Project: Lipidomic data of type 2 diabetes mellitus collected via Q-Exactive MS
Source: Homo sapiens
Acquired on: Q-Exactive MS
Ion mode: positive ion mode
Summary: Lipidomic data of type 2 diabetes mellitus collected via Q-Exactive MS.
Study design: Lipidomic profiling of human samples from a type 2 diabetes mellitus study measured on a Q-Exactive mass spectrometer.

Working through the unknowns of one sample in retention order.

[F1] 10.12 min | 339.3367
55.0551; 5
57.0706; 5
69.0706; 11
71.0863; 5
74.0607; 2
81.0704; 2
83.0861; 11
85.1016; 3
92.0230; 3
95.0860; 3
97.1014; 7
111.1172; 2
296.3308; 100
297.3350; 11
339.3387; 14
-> Composition C21H43N2O+; not identified further.

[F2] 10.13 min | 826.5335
60.0813; 3
67.0549; 7 (C5H7+)
71.0736; 4
79.0548; 5 (C6H7+)
81.0704; 7 (C6H9+)
86.0969; 44 (C5H12N+)
87.1002; 2
91.0546; 5 (C7H7+)
92.0216; 2
93.0702; 5 (C7H9+)
95.0860; 5 (C7H11+)
105.0700; 2
107.0856; 2
124.9998; 10
146.9815; 43 (C2H5NaO4P+)
184.0731; 100
185.0767; 8
642.5156; 5
643.4653; 12
756.5532; 3
757.5585; 4
767.4620; 8 (C43H69NaO8P+ (loss of C3H9N))
826.5347; 28 (C46H78NNaO8P+ precursor)
-> Tentative composition C46H78NNaO8P+. Likely class: Glycerophospholipids. Estimated probability 0.84.

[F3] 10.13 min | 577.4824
55.0549; 11 (C4H7+)
57.0707; 10 (C4H9+)
59.0611; 29
67.0549; 40 (C5H7+)
69.0706; 41 (C5H9+)
79.0547; 11 (C6H7+)
81.0704; 66 (C6H9+)
83.0860; 28 (C6H11+)
92.0217; 47
93.0703; 25 (C7H9+)
95.0859; 72 (C7H11+)
97.1015; 24 (C7H13+)
105.0702; 9 (C8H9+)
107.0860; 25 (C8H11+)
109.1015; 42 (C8H13+)
119.0857; 11 (C9H11+)
121.1013; 11 (C9H13+)
123.1172; 22 (C9H15+)
131.0854; 11 (C10H11+)
133.1011; 13 (C10H13+)
135.1170; 9 (C10H15+)
147.1167; 9 (C11H15+)
149.1317; 8
405.3726; 23 (C27H49O2+)
477.3927; 9
541.4594; 13
559.4724; 100 (C36H63O4+ (loss of H2O))
577.4775; 35 (C36H65O5+ precursor)
-> Tentative composition C36H65O5+. The call may need more than this one scan. Estimated probability 0.73.

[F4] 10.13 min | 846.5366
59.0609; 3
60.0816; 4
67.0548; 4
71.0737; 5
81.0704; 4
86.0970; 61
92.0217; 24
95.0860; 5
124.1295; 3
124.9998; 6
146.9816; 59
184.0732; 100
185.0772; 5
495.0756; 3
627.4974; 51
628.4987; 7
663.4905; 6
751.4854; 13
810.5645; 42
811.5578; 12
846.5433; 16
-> Losses from the precursor: HCl to 810.5645. Fragments with one fitting formula: 86.0970 C5H12N+. Formula: undetermined. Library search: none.

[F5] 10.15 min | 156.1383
58.0659; 100 (C3H8N+ (loss of C6H10O))
70.0656; 4
73.0766; 2
81.0703; 3
96.0814; 7 (C6H10N+ (loss of C3H8O))
97.0766; 5
98.0968; 90 (C6H12N+ (loss of C3H6O))
99.0807; 5 (C6H11O+ (loss of C3H7N))
99.1001; 3
113.1076; 3
114.9526; 4
156.1382; 66 (C9H18NO+ precursor)
-> Tentatively Triacetonamine, CC1(C)CC(=O)CC(C)(C)N1 (C9H17NO, [M+H]+). Estimated probability 0.66.
Candidates for C9H17NO [M+H]+, with the chance of each: Triacetonamine, CC1(C)CC(=O)CC(C)(C)N1 (0.66); not listed (0.34)

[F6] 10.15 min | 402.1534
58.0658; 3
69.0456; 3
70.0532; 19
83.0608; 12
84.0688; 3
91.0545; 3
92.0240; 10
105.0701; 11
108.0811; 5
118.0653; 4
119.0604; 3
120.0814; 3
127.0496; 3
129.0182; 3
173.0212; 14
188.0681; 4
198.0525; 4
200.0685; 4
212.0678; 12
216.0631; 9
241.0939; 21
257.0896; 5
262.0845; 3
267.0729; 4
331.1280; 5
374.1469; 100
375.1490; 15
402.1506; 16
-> Fragments with one fitting formula: 108.0811 C7H10N+, 105.0701 C8H9+, 83.0608 C4H7N2+. Candidate ion formulas, none certain: C15H22ClN9NaO+ (score 0.41, explains 88%). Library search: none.

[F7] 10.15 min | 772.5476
60.0815; 3
86.0970; 21 (C5H12N+)
92.0229; 4
116.9680; 3
125.0001; 10 (C2H6O4P+)
146.9816; 4
184.0733; 100 (C5H15NO4P+)
185.0761; 3
195.0369; 3
589.4778; 4
772.5505; 18 (C42H79NO9P+ precursor)
-> Likely the lipid PC 34:3;O (C42H78NO9P, [M+H]+). Estimated probability 0.87.

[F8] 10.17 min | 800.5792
60.0815; 3
86.0969; 20 (C5H12N+)
104.1072; 3
124.9998; 9 (C2H6O4P+)
146.9817; 3
184.0731; 100 (C5H15NO4P+)
185.0759; 2
195.0359; 3
800.5823; 13 (C44H83NO9P+ precursor)
-> Tentative composition C44H83NO9P+. Likely class: Glycerophospholipids. Estimated probability 0.88.

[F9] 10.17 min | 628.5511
57.0705; 29 (C4H9+)
67.0548; 45 (C5H7+)
69.0706; 73 (C5H9+)
71.0862; 30 (C5H11+)
73.0291; 15 (C3H5O2+)
81.0705; 75 (C6H9+)
83.0861; 100 (C6H11+)
93.0704; 14 (C7H9+)
95.0861; 79 (C7H11+)
97.1015; 82 (C7H13+)
109.1015; 42 (C8H13+)
111.1169; 27 (C8H15+)
116.9680; 36
119.0857; 29 (C9H11+)
121.1012; 34 (C9H13+)
123.1168; 29 (C9H15+)
133.1009; 41 (C10H13+)
135.1171; 17 (C10H15+)
139.1114; 15 (C9H15O+)
147.1169; 15 (C11H15+)
163.1473; 14
195.0365; 42
245.2258; 64
263.2367; 84
281.2472; 86
295.2625; 32
299.2576; 82
313.2731; 34
-> Ion C37H74NO6+, likely [M+NH4]+ of C37H70O6; structure open. Estimated probability 0.85.

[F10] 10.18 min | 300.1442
51.9343; 1
69.0706; 1 (C5H9+)
81.0704; 1 (C6H9+)
83.0859; 2 (C6H11+)
89.0601; 1 (C4H9O2+)
92.0206; 2
92.0257; 1
93.0577; 1
95.0857; 1 (C7H11+)
97.1014; 1 (C7H13+)
104.0057; 1
106.0655; 23
164.9202; 2
168.0474; 1
239.0659; 1
259.0647; 1
276.9652; 1
282.1340; 2 (C14H20NO5+ (loss of H2O))
283.1750; 2
300.1443; 100 (C14H22NO6+ precursor)
-> Tentative composition C14H22NO6+. The call may need more than this one scan. Estimated probability 0.56.

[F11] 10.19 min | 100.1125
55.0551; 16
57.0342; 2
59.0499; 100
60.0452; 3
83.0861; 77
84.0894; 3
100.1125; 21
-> Composition C6H14N+; not identified further.

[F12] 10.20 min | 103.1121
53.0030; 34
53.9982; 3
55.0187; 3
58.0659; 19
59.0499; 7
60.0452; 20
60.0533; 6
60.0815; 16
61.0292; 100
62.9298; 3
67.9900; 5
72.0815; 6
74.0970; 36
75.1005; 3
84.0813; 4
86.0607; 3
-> Fragments with one fitting formula: 74.0970 C4H12N+, 72.0815 C4H10N+. Formula: undetermined. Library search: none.

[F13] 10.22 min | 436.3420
57.0706; 10 (C4H9+)
69.0706; 2
71.0862; 22 (C5H11+)
89.0602; 3
92.0198; 2
97.1019; 3
98.9846; 12
113.1330; 3
149.0232; 100 (C8H5O3+)
167.0337; 14 (C8H7O4+)
279.1603; 2
340.3944; 13
376.2604; 3
391.2820; 2
-> Ion C26H46NO4+, likely [M+NH4]+ of C26H42O4; structure open. Likely class: Benzene and substituted derivatives. Estimated probability 0.90.
Candidates for C26H42O4 [M+NH4]+, with the chance of each: Dinonyl phthalate, CCCCCCCCCOC(=O)c1ccccc1C(=O)OCCCCCCCCC (0.11); Octyl decyl phthalate, CCCCCCCCCCOC(=O)c1ccccc1C(=O)OCCCCCCCC (0.05); 1-O-heptyl 2-O-undecyl benzene-1,2-dicarboxylate, CCCCCCCCCCCOC(=O)c1ccccc1C(=O)OCCCCCCC (0.04); bis(2-ethylheptyl) benzene-1,2-dicarboxylate, CCCCCC(CC)COC(=O)c1ccccc1C(=O)OCC(CC)CCCCC (0.03); not listed (0.77)

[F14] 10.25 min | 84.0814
53.0030; 58
55.0550; 100 (C4H7+ (loss of CH3N))
56.0406; 5
67.9899; 8
84.0815; 54 (C5H10N+ precursor)
-> Tentative composition C5H10N+. Estimated probability 0.85.

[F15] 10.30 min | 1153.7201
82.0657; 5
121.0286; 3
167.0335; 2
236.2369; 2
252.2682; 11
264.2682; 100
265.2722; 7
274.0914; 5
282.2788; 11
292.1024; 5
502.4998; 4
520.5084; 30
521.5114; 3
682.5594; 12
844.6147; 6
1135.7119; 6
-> Composition C57H105N2O21+; not identified further.

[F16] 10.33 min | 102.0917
53.0031; 24
58.0659; 12 (C3H8N+ (loss of C2H4O))
59.0500; 100 (C3H7O+ (loss of C2H5N))
60.0452; 18 (C2H6NO+ (loss of C3H6))
60.0533; 7
60.0816; 5 (C3H10N+ (loss of C2H2O))
61.0292; 37
67.9899; 2
72.0815; 5 (C4H10N+ (loss of CH2O))
74.0971; 37 (C4H12N+ (loss of CO))
84.0813; 3
84.0896; 5
92.0198; 3
102.0918; 13 (C5H12NO+ precursor)
-> Tentative composition C5H12NO+. May be an in-source fragment. Estimated probability 0.90.

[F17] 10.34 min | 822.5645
60.0815; 3
86.0970; 20 (C5H12N+)
92.0230; 3
124.9997; 10 (C2H6O4P+)
184.0732; 100 (C5H15NO4P+)
629.4283; 12
822.5622; 13 (C46H81NO9P+ precursor)
-> Ion C46H81NO9P+, likely [M+H]+ of C46H80NO9P; structure open. Likely class: Glycerophospholipids. Estimated probability 0.90.

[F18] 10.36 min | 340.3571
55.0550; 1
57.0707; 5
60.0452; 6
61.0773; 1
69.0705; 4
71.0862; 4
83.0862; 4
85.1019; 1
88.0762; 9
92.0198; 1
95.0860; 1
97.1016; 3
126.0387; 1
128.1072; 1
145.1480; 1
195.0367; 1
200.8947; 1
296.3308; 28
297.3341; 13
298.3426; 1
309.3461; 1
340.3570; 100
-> Composition C22H46NO+; not identified further.

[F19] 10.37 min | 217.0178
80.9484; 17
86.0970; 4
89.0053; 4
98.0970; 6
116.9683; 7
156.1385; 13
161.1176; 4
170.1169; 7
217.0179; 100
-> Likely inorganic or metal-containing ion. This scan alone may not settle the call. Estimated probability 0.78.
